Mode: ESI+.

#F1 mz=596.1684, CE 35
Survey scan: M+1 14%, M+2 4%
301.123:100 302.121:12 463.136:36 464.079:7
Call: Best ion formula, uncertain: C27H31O15+. The selected precursor is its M+1 isotope peak. Estimated probability 0.88. It comes off at 46.0 min.

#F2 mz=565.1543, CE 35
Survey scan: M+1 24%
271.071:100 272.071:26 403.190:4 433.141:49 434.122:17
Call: Best ion formula, uncertain: C26H29O14+. A better scan would help confirm this. Much of the strong signal is not assigned to this ion. It comes off at 46.0 min.

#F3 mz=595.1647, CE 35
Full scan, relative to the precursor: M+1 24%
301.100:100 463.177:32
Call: Best ion formula, uncertain: C27H31O15+. A better scan would help confirm this. Estimated probability 0.88. It comes off at 46.0 min.
Annotated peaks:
  301.100 C24H13+

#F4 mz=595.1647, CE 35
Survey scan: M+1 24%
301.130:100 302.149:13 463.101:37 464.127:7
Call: Best ion formula, uncertain: C27H31O15+. A better scan would help confirm this. Estimated probability 0.88. It comes off at 46.0 min.
Annotated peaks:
  301.130 C14H21O7+
  463.101 C25H19O9+ loss of C2H12O6

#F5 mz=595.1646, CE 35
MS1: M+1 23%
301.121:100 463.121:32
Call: Best ion formula, uncertain: C27H31O15+. A better scan would help confirm this. Estimated probability 0.88. It comes off at 46.0 min.
Annotated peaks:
  301.121 C21H17O2+

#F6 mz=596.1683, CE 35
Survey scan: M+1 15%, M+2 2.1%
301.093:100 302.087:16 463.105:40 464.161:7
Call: Best ion formula, uncertain: C27H31O15+. The selected precursor is its M+1 isotope peak. It comes off at 46.0 min.

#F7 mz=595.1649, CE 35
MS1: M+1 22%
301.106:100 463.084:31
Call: Best ion formula, uncertain: C27H31O15+. A better scan would help confirm this. Estimated probability 0.88. It comes off at 46.0 min.
Annotated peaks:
  301.106 C17H17O5+

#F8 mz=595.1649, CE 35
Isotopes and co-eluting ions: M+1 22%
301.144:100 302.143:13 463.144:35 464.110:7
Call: Best ion formula, uncertain: C27H31O15+. A better scan would help confirm this. Estimated probability 0.88. It comes off at 46.0 min.
Annotated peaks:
  301.144 C18H21O4+
  463.144 C19H27O13+ loss of C8H4O2

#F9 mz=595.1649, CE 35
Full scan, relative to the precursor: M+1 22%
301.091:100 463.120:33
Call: Best ion formula, uncertain: C27H31O15+. A better scan would help confirm this. Estimated probability 0.88. It comes off at 46.1 min.
Annotated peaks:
  301.091 C13H17O8+

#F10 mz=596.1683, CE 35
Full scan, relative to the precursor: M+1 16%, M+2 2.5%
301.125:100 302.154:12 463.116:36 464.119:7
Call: Best ion formula, uncertain: C27H31O15+. The selected precursor is its M+1 isotope peak. It comes off at 46.1 min.

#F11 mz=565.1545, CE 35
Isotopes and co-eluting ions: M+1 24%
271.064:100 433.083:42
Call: Best ion formula, uncertain: C26H29O14+. A better scan would help confirm this. It comes off at 46.1 min.

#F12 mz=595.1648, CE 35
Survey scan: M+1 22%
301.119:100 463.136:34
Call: Best ion formula, uncertain: C27H31O15+. A better scan would help confirm this. It comes off at 46.1 min.

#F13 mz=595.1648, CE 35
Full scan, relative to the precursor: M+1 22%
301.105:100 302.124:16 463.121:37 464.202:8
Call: Best ion formula, uncertain: C27H31O15+. A better scan would help confirm this. It comes off at 46.1 min.

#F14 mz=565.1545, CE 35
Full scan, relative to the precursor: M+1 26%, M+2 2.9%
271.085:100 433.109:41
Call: Best ion formula, uncertain: C26H29O14+. A better scan would help confirm this. Much of the strong signal is not assigned to this ion. It comes off at 46.1 min.

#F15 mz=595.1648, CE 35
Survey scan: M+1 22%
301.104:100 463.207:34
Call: Best ion formula, uncertain: C27H31O15+. A better scan would help confirm this. It comes off at 46.1 min.

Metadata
Listed for the study as a whole: Petroselinum crispum, blank sample
MS platform: LTQ-FT (Thermo Fisher Scientific)
Sample metadata: tissue: shoot; organism: Petroselinum crispum; cultivar: Paramount; treatment: cultivation shelf grown, 34S labeled
Project: LC-MS analysis of parsley
Accession: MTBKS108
